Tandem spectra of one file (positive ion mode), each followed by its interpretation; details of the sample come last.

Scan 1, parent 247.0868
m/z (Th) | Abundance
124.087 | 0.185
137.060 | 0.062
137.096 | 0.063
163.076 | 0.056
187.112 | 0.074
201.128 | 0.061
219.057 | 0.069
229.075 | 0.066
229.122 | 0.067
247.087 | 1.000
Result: By mass alone: 124.087 C6H10N3+. tR 7.8 min.

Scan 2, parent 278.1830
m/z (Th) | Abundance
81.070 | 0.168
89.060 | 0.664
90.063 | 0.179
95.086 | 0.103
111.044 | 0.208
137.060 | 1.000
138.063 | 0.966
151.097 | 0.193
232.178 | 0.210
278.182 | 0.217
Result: Composition C17H25O3+; not identified further. The selected precursor is its M+1 isotope peak. Estimated probability 0.92. tR 9.9 min.

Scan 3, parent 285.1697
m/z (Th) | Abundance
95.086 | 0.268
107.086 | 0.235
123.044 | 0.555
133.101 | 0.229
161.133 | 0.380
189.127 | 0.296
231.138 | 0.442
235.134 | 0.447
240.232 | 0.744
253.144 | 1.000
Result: Ion C15H25O5+, likely [M+H]+ of C15H24O5; structure open. Estimated probability 0.89. tR 8.6 min.
Annotated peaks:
m/z 253.144 C14H21O4+ loss of CH4O
m/z 235.134 C14H19O3+ loss of CH6O2
m/z 231.138 C15H19O2+ loss of 3 H2O
m/z 189.127 C13H17O+ loss of C2H8O4
m/z 161.133 C12H17+
m/z 133.101 C10H13+
m/z 123.044 C7H7O2+
m/z 107.086 C8H11+
m/z 95.086 C7H11+

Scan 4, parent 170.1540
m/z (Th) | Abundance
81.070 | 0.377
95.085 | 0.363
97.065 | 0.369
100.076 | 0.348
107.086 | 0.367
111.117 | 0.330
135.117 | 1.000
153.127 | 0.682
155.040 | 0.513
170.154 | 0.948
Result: Ion C10H20NO+, likely [M+H]+ of C10H19NO; structure open. Estimated probability 0.85. tR 5.7 min.
Annotated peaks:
m/z 170.154 precursor
m/z 153.127 C10H17O+ loss of NH3
m/z 135.117 C10H15+ loss of H2O + NH3
m/z 111.117 C8H15+ loss of C2H5NO
m/z 107.086 C8H11+ loss of C2H9NO
m/z 100.076 C5H10NO+ loss of C5H10
m/z 97.065 C6H9O+ loss of C4H11N
m/z 95.085 C7H11+ loss of C3H9NO
m/z 81.070 C6H9+ loss of C4H11NO

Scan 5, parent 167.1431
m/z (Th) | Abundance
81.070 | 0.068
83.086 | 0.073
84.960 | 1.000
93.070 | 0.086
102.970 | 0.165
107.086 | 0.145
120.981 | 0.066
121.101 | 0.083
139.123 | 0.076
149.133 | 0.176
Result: Composition C11H19O+; not identified further. tR 6.5 min.

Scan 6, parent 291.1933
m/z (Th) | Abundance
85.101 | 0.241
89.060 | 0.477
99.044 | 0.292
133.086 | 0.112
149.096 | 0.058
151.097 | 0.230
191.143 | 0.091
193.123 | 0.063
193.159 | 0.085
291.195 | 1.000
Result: By mass alone: 151.097 C6H15O4+, 133.086 C6H13O3+, 99.044 C5H7O2+, 89.060 C4H9O2+, 85.101 C6H13+. Often a marker: 133.086 (polyethylene glycol unit), 89.060 (polyethylene glycol unit); isomers are possible. tR 10.1 min.

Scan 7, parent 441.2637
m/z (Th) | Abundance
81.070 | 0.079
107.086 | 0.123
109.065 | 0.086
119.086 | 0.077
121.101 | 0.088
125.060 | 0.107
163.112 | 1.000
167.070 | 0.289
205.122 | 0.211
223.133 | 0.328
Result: Tentative formulas, best first: C27H37O5+ 0.90. If C27H37O5+: fragment formulas: 223.133 C13H19O3+, 205.122 C13H17O2+, 167.070 C9H11O3+, 163.112 C11H15O+, 125.060 C7H9O2+, 121.101 C9H13+, 119.086 C9H11+, 109.065 C7H9O+, 107.086 C8H11+, 81.070 C6H9+. tR 8.7 min.

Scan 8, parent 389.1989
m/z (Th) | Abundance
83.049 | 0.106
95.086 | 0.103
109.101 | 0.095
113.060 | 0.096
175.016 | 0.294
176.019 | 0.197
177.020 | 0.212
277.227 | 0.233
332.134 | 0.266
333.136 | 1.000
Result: Tentative formulas, best first: C22H30ClN2O2+ 0.08. Precursor loses C4H8 to 333.136. By mass alone: 113.060 C6H9O2+, 109.101 C8H13+, 95.086 C7H11+, 83.049 C5H7O+. tR 9.4 min.

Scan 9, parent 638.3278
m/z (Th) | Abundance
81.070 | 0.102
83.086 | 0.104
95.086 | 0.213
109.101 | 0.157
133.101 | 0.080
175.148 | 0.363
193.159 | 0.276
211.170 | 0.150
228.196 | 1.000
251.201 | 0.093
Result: Tentative formulas, best first: C31H48N3O11+ 0.21. By mass alone: 133.101 C10H13+, 109.101 C8H13+, 95.086 C7H11+, 83.086 C6H11+, 81.070 C6H9+. tR 11.3 min.

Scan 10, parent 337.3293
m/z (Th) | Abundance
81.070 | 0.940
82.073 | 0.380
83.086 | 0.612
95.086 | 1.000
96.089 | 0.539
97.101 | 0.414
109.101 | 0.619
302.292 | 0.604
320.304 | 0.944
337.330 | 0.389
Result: Tentative formulas, best first: C18H42N4Na+ 0.12. Precursor loses NH3 to 320.304, H2O + NH3 to 302.292. By mass alone: 109.101 C8H13+, 97.101 C7H13+, 95.086 C7H11+, 83.086 C6H11+, 81.070 C6H9+. tR 11.1 min.

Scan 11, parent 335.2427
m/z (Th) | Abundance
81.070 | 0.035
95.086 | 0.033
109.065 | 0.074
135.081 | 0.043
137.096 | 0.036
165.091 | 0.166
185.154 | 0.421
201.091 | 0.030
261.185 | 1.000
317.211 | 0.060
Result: Composition C17H35O6+; not identified further. This ion alone may not settle the call. tR 9.6 min.

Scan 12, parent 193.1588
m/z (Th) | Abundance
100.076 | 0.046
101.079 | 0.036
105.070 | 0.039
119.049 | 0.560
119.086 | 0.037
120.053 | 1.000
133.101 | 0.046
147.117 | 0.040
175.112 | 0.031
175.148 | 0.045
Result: Composition C13H21O+; not identified further. May be an in-source fragment. Much of the strong signal is not assigned to this ion. tR 7.7 min.

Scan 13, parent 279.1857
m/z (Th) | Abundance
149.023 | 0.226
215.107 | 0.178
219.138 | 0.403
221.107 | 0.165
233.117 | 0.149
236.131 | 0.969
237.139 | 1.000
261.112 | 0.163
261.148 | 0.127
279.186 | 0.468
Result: Precursor loses C3H6 to 237.139. tR 7.5 min.

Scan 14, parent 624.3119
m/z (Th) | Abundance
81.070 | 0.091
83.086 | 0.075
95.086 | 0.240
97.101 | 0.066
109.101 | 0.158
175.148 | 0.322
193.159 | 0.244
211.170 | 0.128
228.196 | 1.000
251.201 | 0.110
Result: By mass alone: 109.101 C8H13+, 97.101 C7H13+, 95.086 C7H11+, 83.086 C6H11+, 81.070 C6H9+. tR 11.7 min.

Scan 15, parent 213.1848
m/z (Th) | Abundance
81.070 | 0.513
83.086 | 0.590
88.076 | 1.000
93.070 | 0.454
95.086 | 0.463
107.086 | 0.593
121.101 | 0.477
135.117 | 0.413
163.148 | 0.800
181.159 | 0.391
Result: Ion formula probably C13H25O2+. This spectrum alone may not be enough to confirm it. Estimated probability 0.83. tR 9.0 min.
Annotated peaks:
m/z 181.159 C12H21O+ loss of CH4O
m/z 163.148 C12H19+ loss of CH6O2
m/z 135.117 C10H15+ loss of C3H10O2
m/z 107.086 C8H11+
m/z 95.086 C7H11+
m/z 93.070 C7H9+
m/z 83.086 C6H11+
m/z 81.070 C6H9+

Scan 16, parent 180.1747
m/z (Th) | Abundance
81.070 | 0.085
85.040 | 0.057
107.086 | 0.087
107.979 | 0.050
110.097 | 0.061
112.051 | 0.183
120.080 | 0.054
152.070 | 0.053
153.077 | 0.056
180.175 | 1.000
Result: Ion C12H22N+, likely [M+H]+ of C12H21N; structure open. tR 8.1 min.

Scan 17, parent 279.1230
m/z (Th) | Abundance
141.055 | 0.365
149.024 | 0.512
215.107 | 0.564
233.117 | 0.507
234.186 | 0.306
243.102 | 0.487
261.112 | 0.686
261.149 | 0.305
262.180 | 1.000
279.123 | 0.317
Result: Ion C15H19O5+, likely [M+H]+ of C15H18O5; structure open. Estimated probability 0.71. tR 7.6 min.
Annotated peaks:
m/z 279.123 precursor
m/z 261.112 C15H17O4+ loss of H2O
m/z 243.102 C15H15O3+ loss of 2 H2O
m/z 233.117 C14H17O3+ loss of CH2O2
m/z 215.107 C14H15O2+ loss of CH2O2 + H2O
m/z 149.024 C8H5O3+
m/z 141.055 C7H9O3+

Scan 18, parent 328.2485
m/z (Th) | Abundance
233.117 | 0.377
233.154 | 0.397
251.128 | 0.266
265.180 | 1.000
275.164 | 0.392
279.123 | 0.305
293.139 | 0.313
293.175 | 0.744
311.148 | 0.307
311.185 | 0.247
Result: Ion C18H34NO4+, likely [M+NH4]+ of C18H30O4; structure open. Estimated probability 0.82. tR 7.8 min.
Annotated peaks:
m/z 265.180 C16H25O3+ loss of C2H9NO
m/z 233.154 C15H21O2+ loss of C3H13NO2

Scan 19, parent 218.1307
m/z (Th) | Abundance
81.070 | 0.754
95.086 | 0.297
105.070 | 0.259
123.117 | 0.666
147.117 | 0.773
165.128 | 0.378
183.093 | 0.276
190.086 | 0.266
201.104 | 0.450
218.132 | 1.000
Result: Ion formula probably C11H21ClNO+. Estimated probability 0.64. tR 5.9 min.
Annotated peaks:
m/z 218.132 precursor
m/z 201.104 C11H18ClO+ loss of NH3
m/z 183.093 C11H16Cl+ loss of H2O + NH3
m/z 123.117 C9H15+ loss of C2H6ClNO
m/z 105.070 C8H9+
m/z 95.086 C7H11+
m/z 81.070 C6H9+

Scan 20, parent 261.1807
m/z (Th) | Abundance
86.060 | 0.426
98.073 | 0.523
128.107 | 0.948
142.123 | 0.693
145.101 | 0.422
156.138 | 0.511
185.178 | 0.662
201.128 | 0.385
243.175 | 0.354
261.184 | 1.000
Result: Tentative formulas, best first: C12H25N2O4+ 0.21. By mass alone: 156.138 C9H18NO+, 142.123 C8H16NO+, 128.107 C7H14NO+, 86.060 C4H8NO+. tR 9.5 min.

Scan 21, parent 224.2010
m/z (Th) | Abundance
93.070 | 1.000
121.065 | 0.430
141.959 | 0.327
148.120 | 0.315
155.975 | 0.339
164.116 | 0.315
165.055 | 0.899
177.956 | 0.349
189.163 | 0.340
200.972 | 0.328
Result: Ion formula probably C14H26NO+. tR 8.4 min.

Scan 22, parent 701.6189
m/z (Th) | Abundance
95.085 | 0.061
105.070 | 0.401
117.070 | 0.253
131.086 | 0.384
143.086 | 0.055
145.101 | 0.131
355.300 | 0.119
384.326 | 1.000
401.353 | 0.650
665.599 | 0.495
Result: Tentatively CCCCCCC(O)CCCCCCCCCCC(=O)NCc1cccc(CNC(=O)CCCCCCCCCCC(O)CCCCCC)c1 or a related isomer (C44H80N2O4, [M+H]+). Estimated probability 0.53. tR 11.9 min.
Chance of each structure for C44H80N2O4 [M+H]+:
CCCCCCC(O)CCCCCCCCCCC(=O)NCc1cccc(CNC(=O)CCCCCCCCCCC(O)CCCCCC)c1, p=0.53
other, p=0.47
Annotated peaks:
m/z 665.599 C44H77N2O2+ loss of 2 H2O
m/z 401.353 C26H45N2O+
m/z 384.326 C26H42NO+
m/z 355.300 C25H39O+
m/z 145.101 C11H13+
m/z 143.086 C11H11+
m/z 131.086 C10H11+
m/z 117.070 C9H9+
m/z 105.070 C8H9+
m/z 95.085 C7H11+

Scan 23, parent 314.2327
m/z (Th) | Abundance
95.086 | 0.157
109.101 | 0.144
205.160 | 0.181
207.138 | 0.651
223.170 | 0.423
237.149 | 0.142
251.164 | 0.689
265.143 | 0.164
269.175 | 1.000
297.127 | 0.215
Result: Ion C17H32NO4+, likely [M+NH4]+ of C17H28O4; structure open. Estimated probability 0.88. tR 8.5 min.
Annotated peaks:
m/z 269.175 C15H25O4+ loss of C2H7N
m/z 251.164 C15H23O3+ loss of C2H9NO
m/z 237.149 C14H21O3+ loss of C3H11NO
m/z 223.170 C14H23O2+ loss of C3H9NO2
m/z 205.160 C14H21O+
m/z 109.101 C8H13+
m/z 95.086 C7H11+

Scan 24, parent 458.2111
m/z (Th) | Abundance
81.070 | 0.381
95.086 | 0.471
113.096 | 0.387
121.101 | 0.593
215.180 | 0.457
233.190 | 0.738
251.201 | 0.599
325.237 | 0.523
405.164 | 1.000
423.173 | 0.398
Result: Tentative formulas, best first: C24H32N3O4S+ 0.69. If right, neutral C24H31N3O4S, [M+H]+. If C24H32N3O4S+: peaks explained: 405.164 C24H25N2O2S+, 251.201 C16H27O2+, 233.190 C16H25O+, 215.180 C16H23+, 121.101 C9H13+, 113.096 C7H13O+, 95.086 C7H11+, 81.070 C6H9+. tR 9.2 min.

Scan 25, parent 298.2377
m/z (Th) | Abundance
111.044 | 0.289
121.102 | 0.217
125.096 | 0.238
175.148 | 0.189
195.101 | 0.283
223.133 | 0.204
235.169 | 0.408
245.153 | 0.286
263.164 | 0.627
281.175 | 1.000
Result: Ion formula probably C17H32NO3+. tR 8.6 min.

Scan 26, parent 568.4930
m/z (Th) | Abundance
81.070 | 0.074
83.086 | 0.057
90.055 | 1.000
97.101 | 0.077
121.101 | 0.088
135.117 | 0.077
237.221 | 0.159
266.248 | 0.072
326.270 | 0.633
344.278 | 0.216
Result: Ion C34H66NO5+, likely [M+H]+ of C34H65NO5; structure open. Likely class: Carboxylic acids and derivatives. Estimated probability 0.99. tR 11.0 min.
Chance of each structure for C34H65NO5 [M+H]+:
COC(=O)CNC(=O)CC(CCCCCCCCCCC(C)C)OC(=O)CCCCCCCCCCCC(C)C (in silico), p=0.08
CCCCCCCCCCCCCC(CC(=O)NCC(=O)OC)OC(=O)CCCCCCCCCCCC(C)C (in silico), p=0.07
other, p=0.85
Annotated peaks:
m/z 326.270 C19H36NO3+
m/z 266.248 C17H32NO+
m/z 237.221 C16H29O+
m/z 135.117 C10H15+
m/z 121.101 C9H13+
m/z 97.101 C7H13+
m/z 90.055 C3H8NO2+
m/z 83.086 C6H11+
m/z 81.070 C6H9+

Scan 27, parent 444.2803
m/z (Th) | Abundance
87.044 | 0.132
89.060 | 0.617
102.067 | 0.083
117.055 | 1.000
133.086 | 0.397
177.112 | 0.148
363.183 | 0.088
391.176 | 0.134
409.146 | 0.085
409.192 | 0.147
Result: Tentative formulas, best first: C19H42NO10+ 0.55. If right, neutral C19H38O10, [M+NH4]+. If C19H42NO10+: peaks explained: 177.112 C8H17O4+, 133.086 C6H13O3+, 117.055 C5H9O3+, 89.060 C4H9O2+, 87.044 C4H7O2+. tR 6.3 min.

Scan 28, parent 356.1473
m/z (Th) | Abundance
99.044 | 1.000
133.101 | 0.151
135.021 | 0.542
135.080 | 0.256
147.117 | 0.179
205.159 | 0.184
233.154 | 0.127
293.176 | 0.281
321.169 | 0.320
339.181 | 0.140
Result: By mass alone: 147.117 C11H15+, 135.080 C9H11O+, 133.101 C10H13+, 99.044 C5H7O2+. tR 7.2 min.

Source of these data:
Source given for the study: Ocean Environmental Samples
Acquired on: Q Exactive
This injection: method: Q Exactive LC-MS
Data set: 220420 PlumesBlooms EnvMetabOrbi
MassIVE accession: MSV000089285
